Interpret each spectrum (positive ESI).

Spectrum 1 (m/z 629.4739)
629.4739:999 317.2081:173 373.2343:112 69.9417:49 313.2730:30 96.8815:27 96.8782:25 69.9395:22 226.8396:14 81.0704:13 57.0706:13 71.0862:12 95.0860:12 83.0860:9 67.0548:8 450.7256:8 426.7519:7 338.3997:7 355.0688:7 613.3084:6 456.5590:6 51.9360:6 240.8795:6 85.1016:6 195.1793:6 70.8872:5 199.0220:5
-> Ion formula C37H66NaO6+; adduct and structure open. RT = 13.7 min

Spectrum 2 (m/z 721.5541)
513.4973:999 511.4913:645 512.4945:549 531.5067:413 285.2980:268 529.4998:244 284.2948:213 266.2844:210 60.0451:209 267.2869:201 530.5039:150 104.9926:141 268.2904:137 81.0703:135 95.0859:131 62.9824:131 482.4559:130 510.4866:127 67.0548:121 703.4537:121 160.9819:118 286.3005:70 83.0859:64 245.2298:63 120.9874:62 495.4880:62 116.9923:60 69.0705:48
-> Low-mass fragments fit 95.0859 C7H11+, 83.0859 C6H11+, 81.0703 C6H9+. Formula: undetermined. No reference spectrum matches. RT = 13.6 min

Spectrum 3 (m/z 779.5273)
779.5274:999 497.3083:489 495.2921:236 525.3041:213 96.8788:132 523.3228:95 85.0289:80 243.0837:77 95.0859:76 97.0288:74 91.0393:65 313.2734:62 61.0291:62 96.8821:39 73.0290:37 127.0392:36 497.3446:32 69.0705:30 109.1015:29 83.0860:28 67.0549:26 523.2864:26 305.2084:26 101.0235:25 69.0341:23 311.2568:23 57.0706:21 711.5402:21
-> Low-mass fragments fit 127.0392 C6H7O3+, 109.1015 C8H13+, 101.0235 C4H5O3+, 97.0288 C5H5O2+, 95.0859 C7H11+, 91.0393 C3H7O3+, 85.0289 C4H5O2+, 83.0860 C6H11+, 73.0290 C3H5O2+, 69.0705 C5H9+. Formula: undetermined. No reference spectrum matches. RT = 12.9 min

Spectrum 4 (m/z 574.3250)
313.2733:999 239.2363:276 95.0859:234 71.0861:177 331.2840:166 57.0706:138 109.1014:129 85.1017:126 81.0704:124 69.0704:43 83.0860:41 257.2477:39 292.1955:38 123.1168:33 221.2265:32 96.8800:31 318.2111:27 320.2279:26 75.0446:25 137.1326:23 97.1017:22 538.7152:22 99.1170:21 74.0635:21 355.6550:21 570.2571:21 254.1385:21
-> A weak lead: SQMG 16:0, C25H48O11S, [M+NH4]+. RT = 13.2 min.
Peak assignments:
- m/z 57.0706 C4H9+
- m/z 69.0704 C5H9+
- m/z 71.0861 C5H11+
- m/z 81.0704 C6H9+
- m/z 83.0860 C6H11+
- m/z 85.1017 C6H13+
- m/z 95.0859 C7H11+
- m/z 109.1014 C8H13+
- m/z 313.2733 C19H37O3+
- m/z 331.2840 C19H39O4+

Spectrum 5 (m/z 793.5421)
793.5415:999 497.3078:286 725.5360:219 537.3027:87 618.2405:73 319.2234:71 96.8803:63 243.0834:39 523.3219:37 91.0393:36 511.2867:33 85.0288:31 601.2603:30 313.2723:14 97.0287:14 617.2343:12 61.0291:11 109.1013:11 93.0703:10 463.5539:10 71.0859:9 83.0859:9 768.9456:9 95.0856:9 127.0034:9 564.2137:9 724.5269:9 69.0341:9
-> Low-mass fragments fit 91.0393 C3H7O3+, 85.0288 C4H5O2+. Formula: undetermined. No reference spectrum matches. RT = 13.9 min

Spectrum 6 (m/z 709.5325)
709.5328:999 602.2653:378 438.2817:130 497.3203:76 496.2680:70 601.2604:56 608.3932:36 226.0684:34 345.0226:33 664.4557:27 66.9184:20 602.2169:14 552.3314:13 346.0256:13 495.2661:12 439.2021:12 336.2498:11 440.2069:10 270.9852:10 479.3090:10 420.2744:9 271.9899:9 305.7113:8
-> Tentative composition C38H74N2NaO8+. This ion alone may not settle the call. RT = 12.9 min

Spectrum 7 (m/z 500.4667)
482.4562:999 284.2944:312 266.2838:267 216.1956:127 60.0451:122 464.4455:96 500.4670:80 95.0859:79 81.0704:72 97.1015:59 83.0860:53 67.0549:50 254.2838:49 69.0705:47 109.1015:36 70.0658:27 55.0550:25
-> A weak lead: Cer 30:0;O3, C30H61NO4, [M+H]+. RT = 13.4 min.
Peak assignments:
- m/z 60.0451 C2H6NO+
- m/z 67.0549 C5H7+
- m/z 69.0705 C5H9+
- m/z 81.0704 C6H9+
- m/z 83.0860 C6H11+
- m/z 95.0859 C7H11+
- m/z 97.1015 C7H13+
- m/z 216.1956 C12H26NO2+
- m/z 254.2838 C17H36N+
- m/z 266.2838 C18H36N+
- m/z 284.2944 C18H38NO+
- m/z 482.4562 C30H60NO3+ (loss of H2O)
- m/z 500.4670 precursor

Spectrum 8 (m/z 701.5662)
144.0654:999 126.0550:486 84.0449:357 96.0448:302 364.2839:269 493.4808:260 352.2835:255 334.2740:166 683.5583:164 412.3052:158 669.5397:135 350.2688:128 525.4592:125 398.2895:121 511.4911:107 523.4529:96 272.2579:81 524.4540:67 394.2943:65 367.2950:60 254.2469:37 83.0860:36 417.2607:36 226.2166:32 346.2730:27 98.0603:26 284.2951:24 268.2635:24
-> Precursor loses H2O to 683.5583. Low-mass fragments fit 144.0654 C6H10NO3+, 126.0550 C6H8NO2+, 96.0448 C5H6NO+, 84.0449 C4H6NO+. Commonly read as 84.0449 (glutamate or glutamine fragment), though other structures fit. Formula: undetermined. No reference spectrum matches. RT = 13.4 min

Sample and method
Source given for the study: environmental samples
MS platform: QExactive+
Material: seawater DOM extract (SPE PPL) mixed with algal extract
Treatment: algal extract only
Data set: DOM LCMS Interlab Ring Trial - Lab 9
